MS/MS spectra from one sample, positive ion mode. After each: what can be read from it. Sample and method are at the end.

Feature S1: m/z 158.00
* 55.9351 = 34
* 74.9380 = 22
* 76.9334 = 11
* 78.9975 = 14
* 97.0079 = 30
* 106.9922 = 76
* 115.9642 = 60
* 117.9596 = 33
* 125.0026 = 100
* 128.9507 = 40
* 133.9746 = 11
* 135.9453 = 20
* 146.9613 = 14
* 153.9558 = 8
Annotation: Likely inorganic or metal-containing ion. (p = 0.80). Observed at 4.8 min.

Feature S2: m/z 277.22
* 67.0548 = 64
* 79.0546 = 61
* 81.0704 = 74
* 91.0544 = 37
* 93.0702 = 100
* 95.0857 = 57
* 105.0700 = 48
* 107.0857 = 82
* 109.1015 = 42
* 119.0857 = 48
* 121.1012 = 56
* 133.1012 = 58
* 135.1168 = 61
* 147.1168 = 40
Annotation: Low-mass fragments fit 67.0548 C5H7+. No confident formula. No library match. Observed at 4.8 min.

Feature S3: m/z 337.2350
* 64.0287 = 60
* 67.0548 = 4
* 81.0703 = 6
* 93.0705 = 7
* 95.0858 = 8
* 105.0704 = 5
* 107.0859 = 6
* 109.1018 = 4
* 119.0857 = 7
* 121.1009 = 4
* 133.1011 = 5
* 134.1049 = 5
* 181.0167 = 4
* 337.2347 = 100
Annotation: Low-mass fragments fit 119.0857 C9H11+, 109.1018 C8H13+, 107.0859 C8H11+, 105.0704 C8H9+, 95.0858 C7H11+, 93.0705 C7H9+, 81.0703 C6H9+, 67.0548 C5H7+. No confident formula. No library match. Observed at 4.9 min.

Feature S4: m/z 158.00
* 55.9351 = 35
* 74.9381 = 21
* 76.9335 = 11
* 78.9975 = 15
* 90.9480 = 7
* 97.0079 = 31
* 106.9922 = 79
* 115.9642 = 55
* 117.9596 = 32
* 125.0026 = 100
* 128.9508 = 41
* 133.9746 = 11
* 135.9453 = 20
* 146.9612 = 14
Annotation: Likely inorganic or metal-containing ion. (p = 0.80). Observed at 4.9 min.

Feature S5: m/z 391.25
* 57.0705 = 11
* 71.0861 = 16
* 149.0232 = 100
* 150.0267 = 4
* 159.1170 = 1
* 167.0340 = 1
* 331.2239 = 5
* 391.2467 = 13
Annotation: Low-mass fragments fit 71.0861 C5H11+, 57.0705 C4H9+. No confident formula. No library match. Observed at 4.9 min.

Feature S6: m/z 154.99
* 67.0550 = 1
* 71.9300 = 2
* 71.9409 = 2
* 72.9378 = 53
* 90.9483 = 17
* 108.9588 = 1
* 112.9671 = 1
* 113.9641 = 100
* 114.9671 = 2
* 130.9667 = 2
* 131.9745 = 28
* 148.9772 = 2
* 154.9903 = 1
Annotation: Likely inorganic or metal-containing ion. (p = 0.80). Observed at 4.9 min.

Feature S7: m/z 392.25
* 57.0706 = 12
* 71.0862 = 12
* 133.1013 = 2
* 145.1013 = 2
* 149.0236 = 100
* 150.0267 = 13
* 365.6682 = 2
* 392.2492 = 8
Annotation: Best ion formula, uncertain: C23H35O5+. What was isolated is the M+1 isotope of that ion. (p = 0.88). Observed at 4.9 min.

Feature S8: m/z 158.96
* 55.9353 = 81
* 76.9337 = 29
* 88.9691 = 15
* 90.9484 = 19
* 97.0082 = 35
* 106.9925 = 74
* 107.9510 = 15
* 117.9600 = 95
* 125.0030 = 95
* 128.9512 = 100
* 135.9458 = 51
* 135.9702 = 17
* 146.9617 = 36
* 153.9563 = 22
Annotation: Probably not a sample metabolite as such: calcium adduct ion, CaC4H2NO2Na+. (p = 0.69). Observed at 4.9 min.

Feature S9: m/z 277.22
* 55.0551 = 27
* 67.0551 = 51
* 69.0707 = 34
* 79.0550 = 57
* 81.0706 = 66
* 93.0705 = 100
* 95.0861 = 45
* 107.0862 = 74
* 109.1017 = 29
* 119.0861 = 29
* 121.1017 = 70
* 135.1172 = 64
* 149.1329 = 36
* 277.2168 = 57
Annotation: No confident formula. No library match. Observed at 4.9 min.

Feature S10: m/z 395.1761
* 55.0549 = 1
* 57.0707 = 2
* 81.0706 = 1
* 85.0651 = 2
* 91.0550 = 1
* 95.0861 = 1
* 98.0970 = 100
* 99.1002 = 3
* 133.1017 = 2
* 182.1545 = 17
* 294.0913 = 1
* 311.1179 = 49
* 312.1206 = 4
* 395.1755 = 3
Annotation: Low-mass fragments fit 98.0970 C6H12N+. No confident formula. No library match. Observed at 4.9 min.

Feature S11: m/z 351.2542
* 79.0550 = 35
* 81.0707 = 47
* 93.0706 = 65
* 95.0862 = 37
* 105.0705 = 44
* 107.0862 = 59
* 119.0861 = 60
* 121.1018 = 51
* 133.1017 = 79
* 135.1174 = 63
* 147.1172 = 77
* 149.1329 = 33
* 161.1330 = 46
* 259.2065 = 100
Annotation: Low-mass fragments fit 161.1330 C12H17+, 149.1329 C11H17+, 147.1172 C11H15+, 119.0861 C9H11+, 107.0862 C8H11+, 105.0705 C8H9+, 95.0862 C7H11+, 93.0706 C7H9+, 79.0550 C6H7+. No confident formula. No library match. Observed at 4.9 min.

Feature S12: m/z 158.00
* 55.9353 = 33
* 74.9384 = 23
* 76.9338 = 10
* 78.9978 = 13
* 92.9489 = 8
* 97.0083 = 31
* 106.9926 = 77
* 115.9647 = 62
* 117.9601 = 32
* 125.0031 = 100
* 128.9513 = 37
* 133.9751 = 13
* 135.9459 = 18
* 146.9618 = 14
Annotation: Likely inorganic or metal-containing ion. (p = 0.80). Observed at 4.9 min.

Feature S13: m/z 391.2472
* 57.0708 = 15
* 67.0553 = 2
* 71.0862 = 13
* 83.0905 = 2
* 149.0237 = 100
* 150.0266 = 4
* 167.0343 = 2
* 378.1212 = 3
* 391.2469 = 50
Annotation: Low-mass fragments fit 71.0862 C5H11+. No confident formula. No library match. Observed at 4.9 min.

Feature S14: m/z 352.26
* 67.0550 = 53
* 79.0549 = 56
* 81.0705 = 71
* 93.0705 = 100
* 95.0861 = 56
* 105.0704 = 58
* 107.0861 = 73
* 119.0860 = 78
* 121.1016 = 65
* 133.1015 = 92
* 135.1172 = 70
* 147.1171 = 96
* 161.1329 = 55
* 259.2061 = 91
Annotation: Low-mass fragments fit 161.1329 C12H17+, 147.1171 C11H15+, 119.0860 C9H11+, 107.0861 C8H11+, 105.0704 C8H9+, 95.0861 C7H11+, 93.0705 C7H9+, 81.0705 C6H9+, 79.0549 C6H7+. No confident formula. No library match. Observed at 4.9 min.

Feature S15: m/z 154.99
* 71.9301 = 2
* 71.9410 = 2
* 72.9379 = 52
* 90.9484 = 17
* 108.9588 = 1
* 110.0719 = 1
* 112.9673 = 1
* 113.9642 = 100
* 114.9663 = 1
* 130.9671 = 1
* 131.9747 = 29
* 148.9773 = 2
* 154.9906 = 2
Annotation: Likely inorganic or metal-containing ion. (p = 0.80). Observed at 5.0 min.

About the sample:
Sample origin: Euphorbiaceae
MS platform: Q-Exactive Plus
Preparation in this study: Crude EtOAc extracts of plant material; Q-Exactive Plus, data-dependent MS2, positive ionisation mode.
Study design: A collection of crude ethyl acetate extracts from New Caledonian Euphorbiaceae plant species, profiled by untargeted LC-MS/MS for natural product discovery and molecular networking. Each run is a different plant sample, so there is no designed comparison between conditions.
Setting: New Caledonia
Extract: ethyl acetate
Material: plant crude extract
Method: Q-Exactive Plus, ddMS2, positive mode
Study: New Caledonian Euphorbiaceae part1
Keywords: euphorbiaceae, new-caledonia
